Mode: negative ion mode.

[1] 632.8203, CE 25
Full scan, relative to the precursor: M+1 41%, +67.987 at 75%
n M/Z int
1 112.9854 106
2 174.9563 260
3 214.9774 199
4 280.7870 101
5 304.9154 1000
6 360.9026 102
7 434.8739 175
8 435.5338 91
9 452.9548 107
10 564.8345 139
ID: Reads as inorganic or metal-containing ion. (p = 0.80). tR 23.4 min.

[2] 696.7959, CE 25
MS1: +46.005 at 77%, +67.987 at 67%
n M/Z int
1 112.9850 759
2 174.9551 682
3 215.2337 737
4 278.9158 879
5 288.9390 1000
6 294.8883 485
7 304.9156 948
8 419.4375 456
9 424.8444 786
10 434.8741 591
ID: Reads as inorganic or metal-containing ion. (p = 0.80). tR 23.4 min.

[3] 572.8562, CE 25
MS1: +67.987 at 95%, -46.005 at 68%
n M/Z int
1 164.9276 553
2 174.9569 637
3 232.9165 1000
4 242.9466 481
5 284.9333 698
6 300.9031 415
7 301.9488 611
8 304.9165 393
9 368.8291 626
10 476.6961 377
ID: Reads as inorganic or metal-containing ion. (p = 0.65). tR 23.4 min.

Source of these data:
Species: Homo sapiens
Instrument: ABI Sciex 6600 TripleTOF
Run details: material: Cultured cells; genotype: wild type; strain: PLC/PRF/5 (PLC) hepatocellular carcinoma cell line; chromatography: HILIC; ACQUITY UPLC BEH Amide (100 x 2.1mm,1.7um)
Title: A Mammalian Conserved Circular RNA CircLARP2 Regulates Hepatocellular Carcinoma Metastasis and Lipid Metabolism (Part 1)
